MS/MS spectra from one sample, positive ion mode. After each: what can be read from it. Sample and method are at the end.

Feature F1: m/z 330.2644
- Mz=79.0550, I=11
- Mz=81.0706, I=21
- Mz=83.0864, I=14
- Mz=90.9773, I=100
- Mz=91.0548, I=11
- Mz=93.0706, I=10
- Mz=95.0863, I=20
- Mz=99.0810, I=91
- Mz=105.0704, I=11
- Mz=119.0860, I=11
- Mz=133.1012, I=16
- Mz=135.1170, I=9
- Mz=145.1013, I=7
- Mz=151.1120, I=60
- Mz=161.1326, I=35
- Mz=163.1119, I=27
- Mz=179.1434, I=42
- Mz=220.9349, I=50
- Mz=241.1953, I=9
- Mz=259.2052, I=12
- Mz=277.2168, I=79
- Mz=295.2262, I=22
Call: C18H36NO4+; most likely C18H32O4 as [M+NH4]+. No structure assigned. Estimated probability 0.79. Retention time: 8.0 min.
Peak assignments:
277.2168 C18H29O2+ (loss of 2 H2O + NH3)
241.1953 C18H25+ (loss of H11NO4)
179.1434 C12H19O+
163.1119 C11H15O+
161.1326 C12H17+
151.1120 C10H15O+
145.1013 C11H13+
135.1170 C10H15+
133.1012 C10H13+
119.0860 C9H11+
105.0704 C8H9+
99.0810 C6H11O+
95.0863 C7H11+
93.0706 C7H9+
91.0548 C7H7+
83.0864 C6H11+
81.0706 C6H9+
79.0550 C6H7+

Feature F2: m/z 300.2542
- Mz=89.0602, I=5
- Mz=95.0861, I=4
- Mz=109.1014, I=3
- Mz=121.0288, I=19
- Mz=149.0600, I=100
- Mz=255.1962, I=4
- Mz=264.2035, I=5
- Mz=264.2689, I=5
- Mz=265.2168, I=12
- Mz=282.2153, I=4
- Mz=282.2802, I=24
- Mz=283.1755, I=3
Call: Tentative composition C17H34NO3+. Retention time: 8.2 min.

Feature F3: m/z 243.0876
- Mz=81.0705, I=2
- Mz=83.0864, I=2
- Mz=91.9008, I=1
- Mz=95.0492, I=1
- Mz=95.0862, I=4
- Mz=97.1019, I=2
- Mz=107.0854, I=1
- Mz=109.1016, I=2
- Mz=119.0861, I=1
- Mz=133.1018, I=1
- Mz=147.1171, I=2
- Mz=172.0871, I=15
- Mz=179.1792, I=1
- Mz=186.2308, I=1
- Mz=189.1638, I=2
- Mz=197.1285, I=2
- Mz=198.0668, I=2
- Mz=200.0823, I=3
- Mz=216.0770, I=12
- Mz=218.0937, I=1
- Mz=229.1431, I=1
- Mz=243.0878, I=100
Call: [M+H]+ of C12H10N4O2; best candidate, uncertain: lumichrome, Cc1cc2nc3[nH]c(=O)[nH]c(=O)c3nc2cc1C. Class: Pteridines and derivatives. Estimated probability 0.63. Retention time: 8.3 min.
Peak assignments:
243.0878 C12H11N4O2+ precursor
216.0770 C11H10N3O2+ (loss of HCN)
200.0823 C11H10N3O+ (loss of HNCO)
198.0668 C11H8N3O+ (loss of CH3NO)
172.0871 C10H10N3+ (loss of C2HNO2)
119.0861 C9H11+
95.0492 C6H7O+
Structure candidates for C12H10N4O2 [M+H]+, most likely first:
lumichrome, Cc1cc2nc3[nH]c(=O)[nH]c(=O)c3nc2cc1C: 63%
8,9-dimethyl-1H-pyrimido[5,4-c]cinnoline-2,4-dione, Cc1cc2nnc3c(=O)[nH]c(=O)[nH]c3c2cc1C: 12%
1,8-dimethylbenzo[g]pteridine-2,4-dione, Cc1ccc2nc3c(=O)[nH]c(=O)n(C)c3nc2c1: 5%
not listed: 20%

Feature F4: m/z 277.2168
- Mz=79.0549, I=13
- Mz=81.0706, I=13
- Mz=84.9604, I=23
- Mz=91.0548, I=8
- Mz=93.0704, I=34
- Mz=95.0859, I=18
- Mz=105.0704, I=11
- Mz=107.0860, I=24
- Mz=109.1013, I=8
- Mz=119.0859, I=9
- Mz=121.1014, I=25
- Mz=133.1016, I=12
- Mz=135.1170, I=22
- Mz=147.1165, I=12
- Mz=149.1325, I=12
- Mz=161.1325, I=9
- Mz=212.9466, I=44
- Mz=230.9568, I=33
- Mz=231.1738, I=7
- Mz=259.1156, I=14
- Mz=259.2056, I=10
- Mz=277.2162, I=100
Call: The ion is C18H29O2+. Estimated probability 1.00. Retention time: 8.4 min.
Peak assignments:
277.2162 C18H29O2+ precursor
259.2056 C18H27O+ (loss of H2O)
161.1325 C12H17+
149.1325 C11H17+
147.1165 C11H15+
135.1170 C10H15+
133.1016 C10H13+
121.1014 C9H13+
119.0859 C9H11+
109.1013 C8H13+
107.0860 C8H11+
105.0704 C8H9+
95.0859 C7H11+
93.0704 C7H9+
91.0548 C7H7+
81.0706 C6H9+
79.0549 C6H7+

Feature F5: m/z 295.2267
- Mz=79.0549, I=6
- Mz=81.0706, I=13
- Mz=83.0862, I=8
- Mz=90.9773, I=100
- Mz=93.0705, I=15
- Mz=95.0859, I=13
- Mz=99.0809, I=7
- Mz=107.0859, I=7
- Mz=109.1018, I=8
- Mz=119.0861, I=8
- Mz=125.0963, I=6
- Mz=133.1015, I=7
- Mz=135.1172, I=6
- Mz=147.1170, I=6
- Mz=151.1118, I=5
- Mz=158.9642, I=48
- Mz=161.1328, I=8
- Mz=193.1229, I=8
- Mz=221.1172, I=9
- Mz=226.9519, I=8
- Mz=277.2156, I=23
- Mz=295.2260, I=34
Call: C18H31O3+; most likely C18H30O3 as [M+H]+. No structure assigned. Retention time: 8.7 min.

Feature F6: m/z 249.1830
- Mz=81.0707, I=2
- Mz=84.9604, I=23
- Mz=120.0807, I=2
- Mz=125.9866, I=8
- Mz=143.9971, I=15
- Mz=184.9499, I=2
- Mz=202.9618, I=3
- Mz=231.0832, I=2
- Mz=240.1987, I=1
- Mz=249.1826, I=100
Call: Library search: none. Formula: undetermined. Fragments with one fitting formula: 81.0707 C6H9+. Retention time: 8.7 min.

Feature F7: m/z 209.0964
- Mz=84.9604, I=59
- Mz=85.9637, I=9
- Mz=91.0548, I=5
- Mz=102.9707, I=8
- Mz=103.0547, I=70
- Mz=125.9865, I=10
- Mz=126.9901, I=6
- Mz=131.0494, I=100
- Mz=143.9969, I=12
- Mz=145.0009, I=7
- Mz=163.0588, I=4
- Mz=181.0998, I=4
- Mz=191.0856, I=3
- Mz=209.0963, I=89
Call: [M+H]+ of C15H12O; best candidate, uncertain: Chalcone, O=C(C=Cc1ccccc1)c1ccccc1. Estimated probability 0.59. Retention time: 8.7 min.
Peak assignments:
209.0963 C15H13O+ precursor
131.0494 C9H7O+ (loss of C6H6)
103.0547 C8H7+
91.0548 C7H7+
Structure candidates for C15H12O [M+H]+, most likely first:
Chalcone, O=C(C=Cc1ccccc1)c1ccccc1: 59%
3,3-diphenylprop-1-en-1-one, O=C=CC(c1ccccc1)c1ccccc1: 5%
not listed: 36%

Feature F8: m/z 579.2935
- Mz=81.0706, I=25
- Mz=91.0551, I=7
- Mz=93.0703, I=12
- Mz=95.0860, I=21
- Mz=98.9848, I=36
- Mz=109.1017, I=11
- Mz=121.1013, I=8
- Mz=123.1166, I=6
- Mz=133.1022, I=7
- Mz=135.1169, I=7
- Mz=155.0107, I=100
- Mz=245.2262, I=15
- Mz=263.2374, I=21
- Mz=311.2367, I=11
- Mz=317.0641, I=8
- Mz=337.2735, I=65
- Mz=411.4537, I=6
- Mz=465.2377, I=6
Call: Tentative composition C27H48O11P+. Class: Glycerophospholipids. Estimated probability 0.81. Retention time: 8.9 min.
Peak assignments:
317.0641 C9H18O10P+
311.2367 C15H36O4P+
263.2374 C18H31O+
245.2262 C18H29+
155.0107 C3H8O5P+
135.1169 C10H15+
133.1022 C10H13+
123.1166 C9H15+
121.1013 C9H13+
109.1017 C8H13+
98.9848 H4O4P+
95.0860 C7H11+
93.0703 C7H9+
91.0551 C7H7+
81.0706 C6H9+

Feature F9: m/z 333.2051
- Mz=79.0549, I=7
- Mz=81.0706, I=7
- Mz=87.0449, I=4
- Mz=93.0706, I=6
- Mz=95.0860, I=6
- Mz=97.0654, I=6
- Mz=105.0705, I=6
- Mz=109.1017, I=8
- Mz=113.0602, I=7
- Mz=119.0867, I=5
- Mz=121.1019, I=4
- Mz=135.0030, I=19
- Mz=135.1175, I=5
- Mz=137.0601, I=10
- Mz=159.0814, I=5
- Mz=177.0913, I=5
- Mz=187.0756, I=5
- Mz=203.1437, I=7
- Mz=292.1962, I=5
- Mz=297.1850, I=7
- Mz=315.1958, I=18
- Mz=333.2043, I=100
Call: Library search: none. Formula: undetermined. Losses from the precursor: H2O to 315.1958, 2 H2O to 297.1850. Fragments with one fitting formula: 135.1175 C10H15+, 121.1019 C9H13+, 113.0602 C6H9O2+, 109.1017 C8H13+, 105.0705 C8H9+, 97.0654 C6H9O+, 95.0860 C7H11+, 93.0706 C7H9+, 87.0449 C4H7O2+, 81.0706 C6H9+, 79.0549 C6H7+. Retention time: 8.9 min.

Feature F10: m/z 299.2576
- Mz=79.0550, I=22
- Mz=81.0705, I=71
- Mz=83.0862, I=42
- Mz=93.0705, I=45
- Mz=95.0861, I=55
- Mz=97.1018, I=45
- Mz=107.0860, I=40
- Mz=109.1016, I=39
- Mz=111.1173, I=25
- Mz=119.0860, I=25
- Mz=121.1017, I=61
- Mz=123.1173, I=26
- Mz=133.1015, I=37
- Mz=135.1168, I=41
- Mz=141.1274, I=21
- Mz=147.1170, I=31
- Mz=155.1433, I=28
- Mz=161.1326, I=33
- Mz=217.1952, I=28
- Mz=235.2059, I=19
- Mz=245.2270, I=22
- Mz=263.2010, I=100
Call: The ion is C18H35O3+. Estimated probability 0.99. Retention time: 9.0 min.
Peak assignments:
245.2270 C18H29+ (loss of 3 H2O)
235.2059 C16H27O+ (loss of C2H8O2)
217.1952 C16H25+ (loss of C2H10O3)
161.1326 C12H17+
155.1433 C10H19O+
147.1170 C11H15+
141.1274 C9H17O+
135.1168 C10H15+
133.1015 C10H13+
123.1173 C9H15+
121.1017 C9H13+
119.0860 C9H11+
111.1173 C8H15+
109.1016 C8H13+
107.0860 C8H11+
97.1018 C7H13+
95.0861 C7H11+
93.0705 C7H9+
83.0862 C6H11+
81.0705 C6H9+
79.0550 C6H7+

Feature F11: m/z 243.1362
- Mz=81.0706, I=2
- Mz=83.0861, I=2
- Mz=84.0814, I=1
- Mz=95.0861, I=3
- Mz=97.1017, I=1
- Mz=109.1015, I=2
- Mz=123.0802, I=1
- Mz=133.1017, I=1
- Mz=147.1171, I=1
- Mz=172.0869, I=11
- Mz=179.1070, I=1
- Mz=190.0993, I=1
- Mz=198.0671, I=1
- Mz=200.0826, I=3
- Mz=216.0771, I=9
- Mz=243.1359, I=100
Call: C14H20NaO2+; most likely C14H20O2 as [M+Na]+. No structure assigned. This ion alone may not settle the call. Estimated probability 0.76. Retention time: 9.1 min.
Peak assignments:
243.1359 C14H20NaO2+ precursor
179.1070 C11H15O2+ (loss of C3H5Na)
172.0869 C10H13NaO+•
147.1171 C11H15+ (loss of C3H5NaO2)
133.1017 C10H13+
123.0802 C8H11O+
109.1015 C8H13+
97.1017 C7H13+
95.0861 C7H11+
83.0861 C6H11+
81.0706 C6H9+

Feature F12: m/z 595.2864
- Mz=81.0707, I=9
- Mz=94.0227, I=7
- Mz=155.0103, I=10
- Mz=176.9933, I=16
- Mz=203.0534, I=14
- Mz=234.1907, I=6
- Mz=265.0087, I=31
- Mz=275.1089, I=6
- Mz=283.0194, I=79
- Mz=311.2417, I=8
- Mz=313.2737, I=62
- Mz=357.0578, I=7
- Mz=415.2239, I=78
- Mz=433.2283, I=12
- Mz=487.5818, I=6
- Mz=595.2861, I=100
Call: Probably LPI 16:0, C25H49O12P, as [M+Na]+. Estimated probability 0.82. Retention time: 9.1 min.
Peak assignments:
595.2861 C25H49NaO12P+ precursor
415.2239 C19H37NaO6P+
357.0578 C9H19NaO11P+
313.2737 C19H37O3+
283.0194 C6H13NaO9P+
265.0087 C6H11NaO8P+
203.0534 C6H12NaO6+
176.9933 C3H7NaO5P+
81.0707 C6H9+

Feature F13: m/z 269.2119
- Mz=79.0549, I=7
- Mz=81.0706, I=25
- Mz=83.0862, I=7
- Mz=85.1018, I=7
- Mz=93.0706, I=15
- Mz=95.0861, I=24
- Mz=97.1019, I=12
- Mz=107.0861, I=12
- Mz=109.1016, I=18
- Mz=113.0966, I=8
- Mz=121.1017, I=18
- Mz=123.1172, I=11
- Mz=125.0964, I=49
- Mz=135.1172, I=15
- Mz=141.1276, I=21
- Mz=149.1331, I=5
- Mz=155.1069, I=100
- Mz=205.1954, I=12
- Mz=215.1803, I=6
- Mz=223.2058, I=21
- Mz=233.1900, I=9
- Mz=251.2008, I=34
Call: A weak lead: FA 16:2;O, C16H28O3, [M+H]+. Estimated probability 0.55. Retention time: 9.1 min.
Peak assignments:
251.2008 C16H27O2+ (loss of H2O)
233.1900 C16H25O+ (loss of 2 H2O)
223.2058 C15H27O+ (loss of CH2O2)
215.1803 C16H23+ (loss of 3 H2O)
205.1954 C15H25+ (loss of CH2O2 + H2O)
155.1069 C9H15O2+
149.1331 C11H17+
141.1276 C9H17O+
135.1172 C10H15+
125.0964 C8H13O+
123.1172 C9H15+
121.1017 C9H13+
113.0966 C7H13O+
109.1016 C8H13+
107.0861 C8H11+
97.1019 C7H13+
95.0861 C7H11+
93.0706 C7H9+
85.1018 C6H13+
83.0862 C6H11+
81.0706 C6H9+
79.0549 C6H7+

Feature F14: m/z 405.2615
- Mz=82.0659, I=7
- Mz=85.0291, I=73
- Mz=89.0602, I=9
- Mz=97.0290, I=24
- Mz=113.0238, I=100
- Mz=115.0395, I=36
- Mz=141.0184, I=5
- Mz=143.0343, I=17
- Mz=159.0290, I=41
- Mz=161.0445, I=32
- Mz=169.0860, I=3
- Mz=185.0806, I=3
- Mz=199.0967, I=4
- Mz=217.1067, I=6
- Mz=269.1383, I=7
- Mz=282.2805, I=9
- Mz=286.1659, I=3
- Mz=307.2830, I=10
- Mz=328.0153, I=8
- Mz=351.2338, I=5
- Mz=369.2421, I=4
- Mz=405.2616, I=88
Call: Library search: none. Candidate ion formulas, none certain: C22H38NaO5+, score 0.13. Fragments with one fitting formula: 143.0343 C6H7O4+, 115.0395 C5H7O3+, 113.0238 C5H5O3+, 97.0290 C5H5O2+, 89.0602 C4H9O2+, 85.0291 C4H5O2+, 82.0659 C5H8N+. Retention time: 9.3 min.

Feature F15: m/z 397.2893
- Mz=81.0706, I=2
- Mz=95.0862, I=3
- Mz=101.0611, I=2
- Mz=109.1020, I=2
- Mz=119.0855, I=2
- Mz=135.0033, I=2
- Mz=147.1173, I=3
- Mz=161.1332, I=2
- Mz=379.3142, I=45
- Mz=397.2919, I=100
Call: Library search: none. Formula: undetermined. Fragments with one fitting formula: 147.1173 C11H15+, 109.1020 C8H13+, 95.0862 C7H11+. Retention time: 9.3 min.

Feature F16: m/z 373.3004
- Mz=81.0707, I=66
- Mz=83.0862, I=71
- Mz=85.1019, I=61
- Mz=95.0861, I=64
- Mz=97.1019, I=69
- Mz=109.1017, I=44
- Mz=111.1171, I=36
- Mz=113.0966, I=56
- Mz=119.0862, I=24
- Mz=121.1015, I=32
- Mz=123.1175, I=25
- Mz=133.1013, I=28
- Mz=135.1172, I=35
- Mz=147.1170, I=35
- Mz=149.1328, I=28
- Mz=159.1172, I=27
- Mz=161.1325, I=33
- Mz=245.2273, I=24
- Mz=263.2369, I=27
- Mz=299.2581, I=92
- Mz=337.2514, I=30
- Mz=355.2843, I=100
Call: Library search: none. Formula: undetermined. Fragments with one fitting formula: 161.1325 C12H17+, 159.1172 C12H15+, 149.1328 C11H17+, 147.1170 C11H15+, 135.1172 C10H15+, 133.1013 C10H13+, 123.1175 C9H15+, 121.1015 C9H13+, 119.0862 C9H11+, 113.0966 C7H13O+, 111.1171 C8H15+, 109.1017 C8H13+, 97.1019 C7H13+, 95.0861 C7H11+, 85.1019 C6H13+, 83.0862 C6H11+, 81.0707 C6H9+. Retention time: 9.5 min.

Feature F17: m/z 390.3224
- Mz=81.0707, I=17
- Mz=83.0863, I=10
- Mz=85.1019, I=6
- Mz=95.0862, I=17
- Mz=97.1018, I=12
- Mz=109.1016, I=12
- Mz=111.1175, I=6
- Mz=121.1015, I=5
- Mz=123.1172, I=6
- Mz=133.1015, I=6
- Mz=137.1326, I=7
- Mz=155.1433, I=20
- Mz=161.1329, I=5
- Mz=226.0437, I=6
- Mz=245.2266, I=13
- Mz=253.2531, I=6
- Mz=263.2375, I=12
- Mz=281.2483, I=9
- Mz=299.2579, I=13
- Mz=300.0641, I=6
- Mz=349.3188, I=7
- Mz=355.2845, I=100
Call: Probably MG 18:1;O, C21H40O5, as [M+NH4]+. Estimated probability 0.74. Retention time: 9.7 min.
Peak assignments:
355.2845 C21H39O4+ (loss of H2O + NH3)
281.2483 C18H33O2+
263.2375 C18H31O+
253.2531 C17H33O+
245.2266 C18H29+
161.1329 C12H17+
155.1433 C10H19O+
137.1326 C10H17+
133.1015 C10H13+
123.1172 C9H15+
121.1015 C9H13+
111.1175 C8H15+
109.1016 C8H13+
97.1018 C7H13+
95.0862 C7H11+
85.1019 C6H13+
83.0863 C6H11+
81.0707 C6H9+

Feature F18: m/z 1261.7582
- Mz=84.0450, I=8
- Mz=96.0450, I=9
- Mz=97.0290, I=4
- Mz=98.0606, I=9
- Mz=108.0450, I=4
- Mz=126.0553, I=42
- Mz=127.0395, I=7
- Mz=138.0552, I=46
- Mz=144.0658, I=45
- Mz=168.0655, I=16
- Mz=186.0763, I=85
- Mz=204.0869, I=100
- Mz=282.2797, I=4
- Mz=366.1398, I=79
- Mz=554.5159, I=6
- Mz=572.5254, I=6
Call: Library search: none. Formula: undetermined. Fragments with one fitting formula: 144.0658 C6H10NO3+, 138.0552 C7H8NO2+, 127.0395 C6H7O3+, 126.0553 C6H8NO2+, 98.0606 C5H8NO+, 96.0450 C5H6NO+, 84.0450 C4H6NO+. Retention time: 9.7 min.

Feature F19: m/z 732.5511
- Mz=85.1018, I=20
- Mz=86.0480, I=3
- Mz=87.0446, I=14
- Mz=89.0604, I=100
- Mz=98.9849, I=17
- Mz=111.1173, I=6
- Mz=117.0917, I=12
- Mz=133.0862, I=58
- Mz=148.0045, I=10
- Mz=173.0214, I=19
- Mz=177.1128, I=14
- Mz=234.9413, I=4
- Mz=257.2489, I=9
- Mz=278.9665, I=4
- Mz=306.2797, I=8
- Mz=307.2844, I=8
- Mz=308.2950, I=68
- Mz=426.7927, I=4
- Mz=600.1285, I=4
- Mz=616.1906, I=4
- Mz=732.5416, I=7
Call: Tentative composition C36H78NO13+. This scan alone may not settle the call. Estimated probability 0.81. Retention time: 9.7 min.
Peak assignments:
732.5416 C36H78NO13+ precursor
308.2950 C20H38NO+
306.2797 C20H36NO+
257.2489 C16H33O2+
177.1128 C8H17O4+
133.0862 C6H13O3+
117.0917 C6H13O2+
111.1173 C8H15+
89.0604 C4H9O2+
87.0446 C4H7O2+
85.1018 C6H13+

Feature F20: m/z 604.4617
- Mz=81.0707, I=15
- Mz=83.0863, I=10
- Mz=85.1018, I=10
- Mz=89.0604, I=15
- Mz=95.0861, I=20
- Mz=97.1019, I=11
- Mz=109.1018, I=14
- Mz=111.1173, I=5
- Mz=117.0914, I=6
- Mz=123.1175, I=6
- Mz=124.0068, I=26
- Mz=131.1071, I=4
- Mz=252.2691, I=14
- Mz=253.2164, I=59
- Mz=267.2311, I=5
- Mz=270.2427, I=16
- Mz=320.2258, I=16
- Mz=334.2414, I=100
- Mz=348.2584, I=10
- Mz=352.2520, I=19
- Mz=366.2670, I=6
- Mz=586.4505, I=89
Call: C33H66NO6S+; most likely C33H65NO6S as [M+H]+. No structure assigned. Class: Fatty Acyls. Estimated probability 0.82. Retention time: 10.0 min.
Peak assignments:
586.4505 C33H64NO5S+ (loss of H2O)
352.2520 C17H38NO4S+
348.2584 C18H38NO3S+
334.2414 C17H36NO3S+
320.2258 C16H34NO3S+
270.2427 C16H32NO2+
253.2164 C16H29O2+
252.2691 C17H34N+
131.1071 C7H15O2+
124.0068 C2H6NO3S+
123.1175 C9H15+
117.0914 C6H13O2+
111.1173 C8H15+
109.1018 C8H13+
97.1019 C7H13+
95.0861 C7H11+
85.1018 C6H13+
83.0863 C6H11+
81.0707 C6H9+

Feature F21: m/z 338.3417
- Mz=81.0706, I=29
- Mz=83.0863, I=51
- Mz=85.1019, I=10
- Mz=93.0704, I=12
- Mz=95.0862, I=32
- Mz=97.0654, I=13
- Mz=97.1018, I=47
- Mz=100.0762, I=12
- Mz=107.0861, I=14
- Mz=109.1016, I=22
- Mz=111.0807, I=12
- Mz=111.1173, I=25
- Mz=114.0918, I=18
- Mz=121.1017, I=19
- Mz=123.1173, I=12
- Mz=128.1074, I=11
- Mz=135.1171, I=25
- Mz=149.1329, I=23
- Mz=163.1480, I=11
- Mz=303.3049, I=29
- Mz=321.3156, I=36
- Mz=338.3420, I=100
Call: C22H44NO+; most likely C22H43NO as [M+H]+. No structure assigned. Class: Fatty Acyls. Estimated probability 0.98. Retention time: 10.2 min.
Peak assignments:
338.3420 C22H44NO+ precursor
321.3156 C22H41O+ (loss of NH3)
303.3049 C22H39+ (loss of H2O + NH3)
163.1480 C12H19+
149.1329 C11H17+
135.1171 C10H15+
128.1074 C7H14NO+
123.1173 C9H15+
121.1017 C9H13+
114.0918 C6H12NO+
111.1173 C8H15+
111.0807 C7H11O+
109.1016 C8H13+
107.0861 C8H11+
100.0762 C5H10NO+
97.1018 C7H13+
97.0654 C6H9O+
95.0862 C7H11+
93.0704 C7H9+
85.1019 C6H13+
83.0863 C6H11+
81.0706 C6H9+

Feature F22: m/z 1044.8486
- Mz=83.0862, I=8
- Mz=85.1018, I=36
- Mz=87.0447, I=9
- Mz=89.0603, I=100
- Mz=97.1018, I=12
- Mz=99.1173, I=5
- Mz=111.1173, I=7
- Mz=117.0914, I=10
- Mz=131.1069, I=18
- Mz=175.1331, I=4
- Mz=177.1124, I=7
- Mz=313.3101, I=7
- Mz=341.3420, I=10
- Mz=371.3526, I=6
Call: Tentative composition C56H118NO15+. Estimated probability 0.59. Retention time: 10.4 min.
Peak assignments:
371.3526 C23H47O3+
341.3420 C22H45O2+
313.3101 C20H41O2+
131.1069 C7H15O2+
117.0914 C6H13O2+
111.1173 C8H15+
99.1173 C7H15+
97.1018 C7H13+
87.0447 C4H7O2+
85.1018 C6H13+
83.0862 C6H11+

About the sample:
Species: Mus musculus
Acquired on: Q Exactive
Preparation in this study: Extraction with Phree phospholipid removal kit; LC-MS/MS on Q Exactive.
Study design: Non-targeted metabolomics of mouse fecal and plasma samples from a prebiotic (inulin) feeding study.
Material: plasma
Treatment: inulin prebiotic
Extract: Phree phospholipid removal kit
Data set: Plasma and Fecal Samples
